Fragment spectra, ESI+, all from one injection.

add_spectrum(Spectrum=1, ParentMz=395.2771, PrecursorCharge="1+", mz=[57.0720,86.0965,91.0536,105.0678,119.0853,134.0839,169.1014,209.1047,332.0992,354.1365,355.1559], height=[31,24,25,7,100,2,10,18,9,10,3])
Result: Fragments with one fitting formula: 169.1014 C13H13+, 119.0853 C9H11+, 91.0536 C7H7+, 86.0965 C5H12N+. Possible markers: 91.0536 (benzyl or tropylium), 86.0965 (leucine or isoleucine immonium). Formula: undetermined. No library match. Retention time: 3.8 min.

add_spectrum(Spectrum=2, ParentMz=270.3156, PrecursorCharge="1+", mz=[57.0701,58.0734,71.0847,72.0876,85.0907,85.1003,156.8891,215.1826,217.0874,218.0983,231.1330,254.9142,270.3158], height=[100,4,57,7,7,16,7,3,8,11,3,4,9], label=["C4H9+","","C5H11+ loss of C13H29N","","","C6H13+ loss of C12H27N","","","","","","","precursor"])
Result: Composition C18H40N+; not identified further. A better scan would help confirm this. Retention time: 3.8 min.

add_spectrum(Spectrum=3, ParentMz=270.3156, PrecursorCharge="1+", mz=[57.0704,71.0858,79.0531,85.1009,86.1040,99.9599,110.0607,149.0805,158.1891,170.1011,177.9207,188.1220,192.9811,214.1335,230.2464,242.0886,253.1965,270.3149], height=[100,41,6,35,14,10,6,14,6,5,11,5,7,6,4,6,10,5], label=["C4H9+","C5H11+ loss of C13H29N","","C6H13+ loss of C12H27N","","","","","","","","","","","","","","precursor"])
Result: Composition C18H40N+; not identified further. A better scan would help confirm this. Retention time: 3.9 min.

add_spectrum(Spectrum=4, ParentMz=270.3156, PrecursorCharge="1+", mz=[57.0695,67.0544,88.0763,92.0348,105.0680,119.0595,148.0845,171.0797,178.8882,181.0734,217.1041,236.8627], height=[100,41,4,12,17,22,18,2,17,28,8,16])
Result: Composition C18H40N+; not identified further. Retention time: 3.9 min.

add_spectrum(Spectrum=5, ParentMz=395.2771, PrecursorCharge="1+", mz=[57.0707,81.0680,81.0896,87.0450,97.0141,119.0875,129.8922,228.8501,327.1331], height=[100,90,5,70,65,11,33,25,44], label=["C4H9+","","","C4H7O2+","CH5O5+","","","",""])
Result: A weak lead: MG 18:1;O, C21H40O5, [M+Na]+. Retention time: 3.9 min.

add_spectrum(Spectrum=6, ParentMz=358.3686, PrecursorCharge="1+", mz=[57.0705,67.0521,70.0653,73.0269,84.0827,88.0755,91.0539,112.0765,151.1217,171.0770,180.0880,181.0214,192.0935,250.1254,265.1508], height=[94,26,100,10,7,22,39,15,16,5,26,3,12,25,7], label=["C4H9+","","C4H8N+","","","C4H10NO+","","","","","","","","",""])
Result: Best ion formula, uncertain: C22H48NO2+. Retention time: 3.9 min.
Ranked candidates: Stearyldiethanolamine, CCCCCCCCCCCCCCCCCCN(CCO)CCO as [M+H]+ (0.14); Butyl stearate, CCCCCCCCCCCCCCCCCC(=O)OCCCC as [M+NH4]+ (0.07); hexyl hexadecanoate, CCCCCCCCCCCCCCCC(=O)OCCCCCC as [M+NH4]+ (0.04); dodecyl decanoate, CCCCCCCCCCCCOC(=O)CCCCCCCCC as [M+NH4]+ (0.03); other (0.72)

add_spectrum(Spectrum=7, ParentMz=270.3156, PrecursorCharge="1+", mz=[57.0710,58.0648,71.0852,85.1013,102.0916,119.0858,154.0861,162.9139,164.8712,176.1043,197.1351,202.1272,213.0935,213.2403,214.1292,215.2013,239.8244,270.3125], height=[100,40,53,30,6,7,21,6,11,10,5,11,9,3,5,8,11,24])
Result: Composition C18H40N+; not identified further. A better scan would help confirm this. Retention time: 3.9 min.

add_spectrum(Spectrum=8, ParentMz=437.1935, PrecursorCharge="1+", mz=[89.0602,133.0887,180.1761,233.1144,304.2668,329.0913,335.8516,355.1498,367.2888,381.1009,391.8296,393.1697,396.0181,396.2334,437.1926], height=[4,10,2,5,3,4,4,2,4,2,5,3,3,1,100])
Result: Best ion formula, uncertain: C24H30NaO6+. A better scan would help confirm this. Retention time: 3.9 min.

add_spectrum(Spectrum=9, ParentMz=854.5831, PrecursorCharge="1+", mz=[89.0599,107.0472,133.0867,149.0935,159.1032,175.0957,211.1248,219.1209,221.1389,255.1580,291.2260,309.1884,335.2601,397.2406,836.3756,837.5547,838.5621,854.5828], height=[35,10,18,9,7,16,8,8,11,9,10,17,10,12,7,23,11,100], label=["C4H9O2+","","C6H13O3+","","","C8H15O4+","","","C10H21O5+","C14H23O4+","","","C21H35O3+","C28H31NO+•","","C43H81O15+ loss of NH3","","precursor"])
Result: Best ion formula, uncertain: C43H84NO15+. Retention time: 3.9 min.

add_spectrum(Spectrum=10, ParentMz=854.5831, PrecursorCharge="1+", mz=[71.0843,85.0999,87.0438,89.0595,121.0652,131.0719,132.1008,133.0848,147.0811,148.0819,166.0935,177.1111,247.2065,273.2186,289.2169,289.2496,291.2333,637.2985], height=[22,18,73,100,22,8,7,97,22,8,11,10,24,11,11,14,26,10], label=["","","C4H7O2+","C4H9O2+","C8H9O+","","","","C10H11O+","","","","C17H27O+","","C19H29O2+","","C19H31O2+",""])
Result: [M+NH4]+ of C43H80O15; best candidate, uncertain: CCCCCCCCCc1ccc(OCCOCCOCCOCCOCCOCCOCCOCCOCCOCCOCCOCCOCCOCCO)cc1. A better scan would help confirm this. Retention time: 3.9 min.
Ranked candidates for C43H80O15 [M+NH4]+: CCCCCCCCCc1ccc(OCCOCCOCCOCCOCCOCCOCCOCCOCCOCCOCCOCCOCCOCCO)cc1 (0.62); other (0.38)

add_spectrum(Spectrum=11, ParentMz=854.5831, PrecursorCharge="1+", mz=[57.0706,71.0856,72.0876,73.0280,73.0644,85.1003,89.0595,90.0626,94.0726,109.0638,121.0648,147.0798,205.1532,217.0815,247.2051,317.1358,323.8459,516.9449], height=[33,60,20,43,19,74,100,22,35,24,38,53,21,21,68,21,21,13], label=["C4H9+","C5H11+","","C3H5O2+","C4H9O+","C6H13+","C4H9O2+","","","","C8H9O+","C10H11O+","","","C17H27O+","","",""])
Result: Likely formula C43H80O15 ([M+NH4]+, ion C43H84NO15+). Retention time: 3.9 min.
Ranked candidates for C43H80O15 [M+NH4]+: CCCCCCCCCc1ccc(OCCOCCOCCOCCOCCOCCOCCOCCOCCOCCOCCOCCOCCOCCO)cc1 (0.36); other (0.64)

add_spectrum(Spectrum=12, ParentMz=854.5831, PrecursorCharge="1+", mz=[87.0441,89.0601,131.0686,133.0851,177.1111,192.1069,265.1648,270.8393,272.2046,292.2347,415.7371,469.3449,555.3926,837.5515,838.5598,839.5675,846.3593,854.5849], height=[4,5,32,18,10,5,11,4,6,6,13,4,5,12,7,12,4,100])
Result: Best ion formula, uncertain: C43H84NO15+. A better scan would help confirm this. Retention time: 3.9 min.

add_spectrum(Spectrum=13, ParentMz=854.5831, PrecursorCharge="1+", mz=[57.0693,58.0728,71.0861,85.1002,89.0598,119.0787,121.0643,121.0994,122.0651,131.0499,133.0855,147.0817,175.1103,184.0733,247.2066,248.2085,327.1211,644.3286], height=[46,26,85,34,100,12,66,16,26,14,22,44,14,13,51,29,12,14], label=["C4H9+","","C5H11+","","C4H9O2+","","C8H9O+","","","C9H7O+","C6H13O3+","","","C9H12O4+•","C17H27O+","","C19H19O5+",""])
Result: Likely formula C43H80O15 ([M+NH4]+, ion C43H84NO15+). Retention time: 3.9 min.
Ranked candidates for C43H80O15 [M+NH4]+: CCCCCCCCCc1ccc(OCCOCCOCCOCCOCCOCCOCCOCCOCCOCCOCCOCCOCCOCCO)cc1 (0.29); CCCCCCC(C)(C)c1ccc(OCCOCCOCCOCCOCCOCCOCCOCCOCCOCCOCCOCCOCCOCCO)cc1 (0.03); other (0.68)

add_spectrum(Spectrum=14, ParentMz=810.5569, PrecursorCharge="1+", mz=[57.0706,71.0877,89.0594,101.1091,121.0650,133.0851,157.0850,177.1102,239.1721,265.1632,273.2230,309.1919,398.2415,793.5310,793.9006,794.5294,805.4228,810.5576], height=[6,7,9,6,9,31,5,5,8,9,7,5,7,22,7,12,7,100], label=["C4H9+","","C4H9O2+","","C8H9O+","C6H13O3+","","","","","C19H29O+","C14H29O7+","","C41H77O14+ loss of NH3","","C40H76NO14+ loss of CH4","","precursor"])
Result: Best ion formula, uncertain: C41H80NO14+. A better scan would help confirm this. Retention time: 3.9 min.

add_spectrum(Spectrum=15, ParentMz=810.5569, PrecursorCharge="1+", mz=[57.0699,59.0755,71.0854,72.0808,85.1008,87.0444,89.0595,90.0628,117.0697,118.0854,131.0838,145.0979,165.0908,247.2066,251.1227,317.1101,438.1990,701.8391], height=[12,7,30,13,15,19,100,15,7,7,8,8,10,5,8,4,7,10], label=["C4H9+","","C5H11+","","C6H13+","C4H7O2+","C4H9O2+","","C9H9+","","","","C10H13O2+","C17H27O+","","","C18H32NO11+",""])
Result: Likely formula C41H76O14 ([M+NH4]+, ion C41H80NO14+). Retention time: 4.0 min.
Ranked candidates for C41H76O14 [M+NH4]+: CCCCCCCCCc1ccc(OCCOCCOCCOCCOCCOCCOCCOCCOCCOCCOCCOCCOCCO)cc1 (0.38); other (0.62)

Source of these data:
Species: Tunicata
Instrument: 6545 Q-TOF LC/MS
Preparation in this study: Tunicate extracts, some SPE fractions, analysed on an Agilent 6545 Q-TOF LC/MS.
Material: tunicate
Method: Agilent 6545 Q-TOF LC/MS
Title: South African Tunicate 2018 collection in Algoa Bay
